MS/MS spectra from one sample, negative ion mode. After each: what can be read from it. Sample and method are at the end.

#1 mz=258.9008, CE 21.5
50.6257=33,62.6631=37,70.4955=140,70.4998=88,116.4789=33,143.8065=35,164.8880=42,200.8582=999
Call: Reads as inorganic or metal-containing ion. A better scan would help confirm this. tR 15.0 min.

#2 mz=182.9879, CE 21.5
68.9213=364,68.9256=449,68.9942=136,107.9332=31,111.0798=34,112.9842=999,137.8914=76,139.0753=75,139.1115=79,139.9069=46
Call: Reads as inorganic or metal-containing ion. The spectrum may be mixed. tR 15.0 min.

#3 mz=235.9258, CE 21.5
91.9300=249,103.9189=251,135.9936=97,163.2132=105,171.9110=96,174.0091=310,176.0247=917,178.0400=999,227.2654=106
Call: Reads as inorganic or metal-containing ion. A better scan would help confirm this. The spectrum may be mixed. tR 15.1 min.

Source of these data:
Organism: Solanum lycopersicum
MS platform: Thermo Q Exactive Plus Orbitrap
Preparation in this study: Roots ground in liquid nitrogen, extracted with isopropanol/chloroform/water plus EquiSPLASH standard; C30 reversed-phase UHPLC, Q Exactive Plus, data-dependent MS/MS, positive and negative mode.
Material: roots
Treatment: control (no waterlogging)
Method: C30 reversed phase, negative mode
Strain: Moneymaker
Extract: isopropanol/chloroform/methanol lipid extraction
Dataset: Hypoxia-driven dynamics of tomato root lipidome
